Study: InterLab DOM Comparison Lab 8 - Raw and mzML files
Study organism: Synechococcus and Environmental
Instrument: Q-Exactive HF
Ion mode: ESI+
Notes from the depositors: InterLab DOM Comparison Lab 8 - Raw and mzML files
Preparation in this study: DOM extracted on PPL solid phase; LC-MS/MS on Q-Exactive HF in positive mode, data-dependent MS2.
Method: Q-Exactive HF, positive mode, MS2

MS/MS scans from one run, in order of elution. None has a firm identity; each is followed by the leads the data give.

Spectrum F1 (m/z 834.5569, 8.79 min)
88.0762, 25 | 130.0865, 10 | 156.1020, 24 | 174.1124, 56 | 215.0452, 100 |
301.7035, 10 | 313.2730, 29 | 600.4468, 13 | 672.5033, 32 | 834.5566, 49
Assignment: Low-mass fragments fit 174.1124 C8H16NO3+, 156.1020 C8H14NO2+, 130.0865 C6H12NO2+, 88.0762 C4H10NO+.

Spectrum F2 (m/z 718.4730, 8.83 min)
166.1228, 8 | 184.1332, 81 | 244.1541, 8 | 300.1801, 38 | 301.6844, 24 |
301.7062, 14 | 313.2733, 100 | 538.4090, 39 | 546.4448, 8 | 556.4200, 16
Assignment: Low-mass fragments fit 166.1228 C10H16NO+.

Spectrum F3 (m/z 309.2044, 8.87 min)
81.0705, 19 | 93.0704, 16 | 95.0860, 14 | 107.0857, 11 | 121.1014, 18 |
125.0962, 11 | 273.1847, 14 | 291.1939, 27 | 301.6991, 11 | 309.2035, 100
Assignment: Neutral losses: H2O to 291.1939, 2 H2O to 273.1847. Low-mass fragments fit 125.0962 C8H13O+, 121.1014 C9H13+, 107.0857 C8H11+, 95.0860 C7H11+, 93.0704 C7H9+, 81.0705 C6H9+.

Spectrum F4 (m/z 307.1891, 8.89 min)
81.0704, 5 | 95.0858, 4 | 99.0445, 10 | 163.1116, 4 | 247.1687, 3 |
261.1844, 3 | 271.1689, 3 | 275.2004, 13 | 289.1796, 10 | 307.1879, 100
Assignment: Neutral losses: H2O to 289.1796, 2 H2O to 271.1689, CH2O2 to 261.1844, C2H4O2 to 247.1687. Low-mass fragments fit 163.1116 C11H15O+, 99.0445 C5H7O2+, 95.0858 C7H11+, 81.0704 C6H9+. Ranked ion formulas (unconfirmed): C13H28ClN4O2+, score 0.19. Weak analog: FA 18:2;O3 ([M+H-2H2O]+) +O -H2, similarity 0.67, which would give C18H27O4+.

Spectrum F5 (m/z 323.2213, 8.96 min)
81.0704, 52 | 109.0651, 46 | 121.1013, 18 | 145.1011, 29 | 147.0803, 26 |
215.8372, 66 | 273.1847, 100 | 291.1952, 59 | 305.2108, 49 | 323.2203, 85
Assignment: Neutral losses: H2O to 305.2108, CH4O to 291.1952. Low-mass fragments fit 147.0803 C10H11O+, 145.1011 C11H13+, 121.1013 C9H13+, 109.0651 C7H9O+, 81.0704 C6H9+.

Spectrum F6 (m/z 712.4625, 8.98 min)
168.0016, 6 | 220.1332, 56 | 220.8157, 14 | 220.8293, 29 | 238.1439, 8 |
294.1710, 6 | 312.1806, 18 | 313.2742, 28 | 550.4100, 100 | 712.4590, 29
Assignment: Neutral losses: C6H10O5 to 550.4100. Ranked ion formulas (unconfirmed): C38H66NO11+, score 0.72. Under C38H66NO11+: assigned ions: 550.4100 C32H56NO6+, 313.2742 C19H37O3+, 312.1806 C16H26NO5+, 294.1710 C16H24NO4+, 238.1439 C13H20NO3+, 220.1332 C13H18NO2+.

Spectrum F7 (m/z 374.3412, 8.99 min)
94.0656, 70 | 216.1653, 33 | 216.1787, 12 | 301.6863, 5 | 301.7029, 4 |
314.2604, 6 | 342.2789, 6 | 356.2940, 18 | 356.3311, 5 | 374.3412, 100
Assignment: C25H44NO+; most likely C25H43NO as [M+H]+. No structure assigned. Estimated probability 0.86.
Peaks:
  m/z 374.3412 C25H44NO+ precursor
  m/z 356.3311 C25H42N+ (H2O lost)
  m/z 94.0656 C6H8N+

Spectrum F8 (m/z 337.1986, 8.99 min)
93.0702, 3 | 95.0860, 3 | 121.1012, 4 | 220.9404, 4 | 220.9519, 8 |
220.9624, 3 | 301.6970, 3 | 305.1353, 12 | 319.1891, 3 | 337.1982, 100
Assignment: Neutral losses: H2O to 319.1891. Low-mass fragments fit 121.1012 C9H13+, 95.0860 C7H11+, 93.0702 C7H9+.

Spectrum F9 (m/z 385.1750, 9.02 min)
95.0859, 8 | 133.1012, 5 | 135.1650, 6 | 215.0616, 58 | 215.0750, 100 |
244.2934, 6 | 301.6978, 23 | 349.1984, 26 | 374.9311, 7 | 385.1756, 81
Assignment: Neutral losses: HCl to 349.1984. Low-mass fragments fit 133.1012 C10H13+, 95.0859 C7H11+.

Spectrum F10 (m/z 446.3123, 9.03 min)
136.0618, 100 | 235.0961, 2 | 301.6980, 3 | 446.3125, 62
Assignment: Low-mass fragments fit 136.0618 C5H6N5+. Ranked ion formulas (unconfirmed): C24H40N5O3+, score 0.40.

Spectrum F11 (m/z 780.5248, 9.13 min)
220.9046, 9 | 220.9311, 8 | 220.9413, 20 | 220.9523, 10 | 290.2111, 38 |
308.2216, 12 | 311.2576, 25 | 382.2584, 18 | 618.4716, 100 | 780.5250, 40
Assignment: No confident match or formula.

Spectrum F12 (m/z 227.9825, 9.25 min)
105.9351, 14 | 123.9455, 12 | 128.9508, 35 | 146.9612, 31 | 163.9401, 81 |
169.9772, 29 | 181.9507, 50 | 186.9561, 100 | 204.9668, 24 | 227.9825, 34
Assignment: Reads as inorganic or metal-containing ion. Estimated probability 0.80.

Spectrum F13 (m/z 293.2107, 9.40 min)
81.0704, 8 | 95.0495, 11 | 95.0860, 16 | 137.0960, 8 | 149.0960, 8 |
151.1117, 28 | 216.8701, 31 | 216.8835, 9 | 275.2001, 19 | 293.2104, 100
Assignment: The ion is C18H29O3+. May be an in-source fragment. Estimated probability 1.00.
Peaks:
  m/z 293.2104 C18H29O3+ precursor
  m/z 275.2001 C18H27O2+ (H2O lost)
  m/z 151.1117 C10H15O+
  m/z 149.0960 C10H13O+
  m/z 137.0960 C9H13O+
  m/z 95.0860 C7H11+
  m/z 95.0495 C6H7O+
  m/z 81.0704 C6H9+

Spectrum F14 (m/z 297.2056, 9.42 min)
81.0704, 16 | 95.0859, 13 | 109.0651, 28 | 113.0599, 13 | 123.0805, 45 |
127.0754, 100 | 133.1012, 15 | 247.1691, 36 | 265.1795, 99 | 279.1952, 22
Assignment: Tentative composition C17H29O4+. Estimated probability 0.82.
Peaks:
  m/z 279.1952 C17H27O3+ (H2O lost)
  m/z 265.1795 C16H25O3+ (CH4O lost)
  m/z 247.1691 C16H23O2+ (CH6O2 lost)
  m/z 133.1012 C10H13+
  m/z 127.0754 C7H11O2+
  m/z 123.0805 C8H11O+
  m/z 113.0599 C6H9O2+
  m/z 109.0651 C7H9O+
  m/z 95.0859 C7H11+
  m/z 81.0704 C6H9+

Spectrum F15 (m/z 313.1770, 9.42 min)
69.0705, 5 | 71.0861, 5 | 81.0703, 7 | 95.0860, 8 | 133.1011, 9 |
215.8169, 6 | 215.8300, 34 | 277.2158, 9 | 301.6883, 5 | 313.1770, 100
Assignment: The ion is C18H26NaO3+. This ion alone may not settle the call.

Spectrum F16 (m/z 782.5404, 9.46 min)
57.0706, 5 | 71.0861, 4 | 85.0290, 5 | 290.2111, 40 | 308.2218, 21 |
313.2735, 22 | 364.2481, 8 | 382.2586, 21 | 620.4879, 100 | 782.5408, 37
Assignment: Neutral losses: C6H10O5 to 620.4879. Low-mass fragments fit 85.0290 C4H5O2+.

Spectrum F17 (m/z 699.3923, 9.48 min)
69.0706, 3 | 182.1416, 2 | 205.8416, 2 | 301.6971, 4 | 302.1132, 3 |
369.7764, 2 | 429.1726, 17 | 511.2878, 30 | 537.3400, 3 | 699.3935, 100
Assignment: Neutral losses: C6H10O5 to 537.3400.

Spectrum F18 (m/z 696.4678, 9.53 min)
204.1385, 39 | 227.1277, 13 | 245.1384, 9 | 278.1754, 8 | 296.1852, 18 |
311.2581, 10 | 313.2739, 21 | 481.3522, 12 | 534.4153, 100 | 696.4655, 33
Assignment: Tentative composition C38H66NO10+. Estimated probability 0.53.
Peaks:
  m/z 696.4655 C38H66NO10+ precursor
  m/z 534.4153 C32H56NO5+
  m/z 481.3522 C28H49O6+
  m/z 313.2739 C19H37O3+
  m/z 311.2581 C19H35O3+
  m/z 296.1852 C16H26NO4+
  m/z 278.1754 C16H24NO3+
  m/z 245.1384 C12H21O5+
  m/z 227.1277 C12H19O4+
  m/z 204.1385 C13H18NO+

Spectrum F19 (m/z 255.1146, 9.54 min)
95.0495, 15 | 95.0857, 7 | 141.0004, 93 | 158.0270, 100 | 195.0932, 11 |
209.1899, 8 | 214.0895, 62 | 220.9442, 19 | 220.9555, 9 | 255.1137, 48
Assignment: Neutral losses: C2H4O2 to 195.0932. Low-mass fragments fit 95.0857 C7H11+, 95.0495 C6H7O+.

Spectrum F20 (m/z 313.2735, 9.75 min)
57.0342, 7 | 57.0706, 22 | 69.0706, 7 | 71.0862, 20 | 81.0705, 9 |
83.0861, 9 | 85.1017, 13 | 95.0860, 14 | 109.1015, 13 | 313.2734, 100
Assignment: A weak lead: MG 16:0, C19H38O4, [M+H-H2O]+. Estimated probability 0.57.
Peaks:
  m/z 313.2734 C19H37O3+ precursor
  m/z 109.1015 C8H13+
  m/z 95.0860 C7H11+
  m/z 85.1017 C6H13+
  m/z 83.0861 C6H11+
  m/z 81.0705 C6H9+
  m/z 71.0862 C5H11+
  m/z 69.0706 C5H9+
  m/z 57.0706 C4H9+
  m/z 57.0342 C3H5O+

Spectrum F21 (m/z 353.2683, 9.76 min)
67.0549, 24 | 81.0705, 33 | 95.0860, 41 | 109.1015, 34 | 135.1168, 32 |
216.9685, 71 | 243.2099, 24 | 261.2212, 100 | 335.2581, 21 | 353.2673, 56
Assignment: A weak lead: MG 18:3, C21H36O4, [M+H]+. Estimated probability 0.58.
Peaks:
  m/z 353.2673 C21H37O4+ precursor
  m/z 335.2581 C21H35O3+ (H2O lost)
  m/z 261.2212 C18H29O+ (C3H8O3 lost)
  m/z 135.1168 C10H15+
  m/z 109.1015 C8H13+
  m/z 95.0860 C7H11+
  m/z 81.0705 C6H9+
  m/z 67.0549 C5H7+

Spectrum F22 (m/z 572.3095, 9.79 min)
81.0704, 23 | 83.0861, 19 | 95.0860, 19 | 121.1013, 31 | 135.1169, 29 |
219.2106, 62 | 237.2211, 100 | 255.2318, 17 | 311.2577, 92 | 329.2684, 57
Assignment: Likely the lipid SQMG 16:1 (C25H46O11S, [M+NH4]+). Estimated probability 0.78.
Peaks:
  m/z 329.2684 C19H37O4+
  m/z 311.2577 C19H35O3+
  m/z 255.2318 C16H31O2+
  m/z 237.2211 C16H29O+
  m/z 219.2106 C16H27+
  m/z 135.1169 C10H15+
  m/z 121.1013 C9H13+
  m/z 95.0860 C7H11+
  m/z 83.0861 C6H11+
  m/z 81.0704 C6H9+

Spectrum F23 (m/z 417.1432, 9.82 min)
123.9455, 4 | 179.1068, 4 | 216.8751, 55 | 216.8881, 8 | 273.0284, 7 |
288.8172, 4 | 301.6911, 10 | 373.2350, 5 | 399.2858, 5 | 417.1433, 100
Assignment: The ion is C20H27NaO6P+. This ion alone may not settle the call.

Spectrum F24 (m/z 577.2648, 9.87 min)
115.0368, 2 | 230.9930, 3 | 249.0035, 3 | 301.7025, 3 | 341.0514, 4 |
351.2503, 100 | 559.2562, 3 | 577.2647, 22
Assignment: C25H46NaO11S+; most likely C25H46O11S as [M+Na]+. No structure assigned. Class: Glycerolipids. Estimated probability 0.96.
Peaks:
  m/z 577.2647 C25H46NaO11S+ precursor
  m/z 351.2503 C19H36NaO4+

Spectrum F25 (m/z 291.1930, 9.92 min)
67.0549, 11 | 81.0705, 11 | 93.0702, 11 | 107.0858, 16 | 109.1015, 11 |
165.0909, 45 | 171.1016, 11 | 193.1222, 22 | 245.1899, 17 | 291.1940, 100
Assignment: Low-mass fragments fit 171.1016 C9H15O3+, 109.1015 C8H13+, 107.0858 C8H11+, 93.0702 C7H9+, 81.0705 C6H9+.

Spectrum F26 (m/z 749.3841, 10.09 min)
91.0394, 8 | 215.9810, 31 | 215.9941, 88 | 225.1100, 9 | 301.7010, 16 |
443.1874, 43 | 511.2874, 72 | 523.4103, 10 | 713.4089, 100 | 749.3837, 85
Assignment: Neutral losses: HCl to 713.4089. Low-mass fragments fit 91.0394 C3H7O3+.

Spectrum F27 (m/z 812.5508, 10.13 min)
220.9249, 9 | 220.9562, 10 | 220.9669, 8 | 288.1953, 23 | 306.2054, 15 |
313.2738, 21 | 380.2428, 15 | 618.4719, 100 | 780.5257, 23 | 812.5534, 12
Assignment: Neutral losses: CH4O to 780.5257.

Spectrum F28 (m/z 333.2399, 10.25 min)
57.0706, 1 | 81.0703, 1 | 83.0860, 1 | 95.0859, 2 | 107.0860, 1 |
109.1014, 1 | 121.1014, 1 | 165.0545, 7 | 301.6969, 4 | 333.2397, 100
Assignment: Tentative composition C19H34NaO3+. This ion alone may not settle the call.

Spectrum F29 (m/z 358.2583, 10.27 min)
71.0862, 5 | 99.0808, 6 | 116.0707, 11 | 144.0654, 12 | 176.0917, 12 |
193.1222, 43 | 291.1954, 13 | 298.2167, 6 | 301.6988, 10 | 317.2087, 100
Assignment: The ion is C19H36NO5+. This ion alone may not settle the call.

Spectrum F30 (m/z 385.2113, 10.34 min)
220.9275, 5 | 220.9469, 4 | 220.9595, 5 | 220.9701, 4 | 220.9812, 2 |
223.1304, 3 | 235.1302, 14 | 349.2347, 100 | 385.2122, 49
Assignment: C19H35ClNaO4+; most likely C19H35ClO4 as [M+Na]+. No structure assigned. Estimated probability 0.83.
Peaks:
  m/z 385.2122 C19H35ClNaO4+ precursor
  m/z 349.2347 C19H34NaO4+ (HCl lost)
  m/z 235.1302 C12H20NaO3+

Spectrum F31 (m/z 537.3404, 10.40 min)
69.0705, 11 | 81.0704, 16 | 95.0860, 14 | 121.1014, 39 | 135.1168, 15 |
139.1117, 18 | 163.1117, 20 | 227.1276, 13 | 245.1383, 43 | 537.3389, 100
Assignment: C28H50NaO8+; most likely C28H50O8 as [M+Na]+. No structure assigned. This ion alone may not settle the call. Estimated probability 0.85.
Peaks:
  m/z 537.3389 C28H50NaO8+ precursor
  m/z 245.1383 C12H21O5+
  m/z 227.1276 C12H19O4+
  m/z 163.1117 C11H15O+
  m/z 139.1117 C9H15O+
  m/z 135.1168 C10H15+
  m/z 121.1014 C9H13+
  m/z 95.0860 C7H11+
  m/z 81.0704 C6H9+
  m/z 69.0705 C5H9+

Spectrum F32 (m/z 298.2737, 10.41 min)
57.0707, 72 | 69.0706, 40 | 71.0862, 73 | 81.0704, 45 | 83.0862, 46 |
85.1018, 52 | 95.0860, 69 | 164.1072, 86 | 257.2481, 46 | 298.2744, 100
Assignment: The ion is C18H36NO2+. Estimated probability 0.99.
Peaks:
  m/z 298.2744 C18H36NO2+ precursor
  m/z 257.2481 C16H33O2+ (C2H3N lost)
  m/z 95.0860 C7H11+
  m/z 85.1018 C6H13+
  m/z 83.0862 C6H11+
  m/z 81.0704 C6H9+
  m/z 71.0862 C5H11+
  m/z 69.0706 C5H9+
  m/z 57.0707 C4H9+

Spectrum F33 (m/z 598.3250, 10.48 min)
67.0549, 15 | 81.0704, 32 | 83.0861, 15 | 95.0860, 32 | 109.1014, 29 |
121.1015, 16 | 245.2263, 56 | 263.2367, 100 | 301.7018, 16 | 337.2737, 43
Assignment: A weak lead: SQMG 18:2, C27H48O11S, [M+NH4]+. Estimated probability 0.57.
Peaks:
  m/z 337.2737 C21H37O3+
  m/z 263.2367 C18H31O+
  m/z 245.2263 C18H29+
  m/z 121.1015 C9H13+
  m/z 109.1014 C8H13+
  m/z 95.0860 C7H11+
  m/z 83.0861 C6H11+
  m/z 81.0704 C6H9+
  m/z 67.0549 C5H7+

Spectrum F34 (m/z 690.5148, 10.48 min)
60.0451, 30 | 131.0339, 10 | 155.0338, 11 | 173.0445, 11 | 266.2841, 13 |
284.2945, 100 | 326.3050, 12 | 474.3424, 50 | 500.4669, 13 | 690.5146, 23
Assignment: Ranked ion formulas (unconfirmed): C37H72NO10+, score 0.90. If right, neutral C37H71NO10, [M+H]+. Under C37H72NO10+: fragments: 500.4669 C30H62NO4+, 474.3424 C25H48NO7+, 326.3050 C20H40NO2+, 284.2945 C18H38NO+, 266.2841 C18H36N+, 173.0445 C7H9O5+, 155.0338 C7H7O4+, 131.0339 C5H7O4+, 60.0451 C2H6NO+.
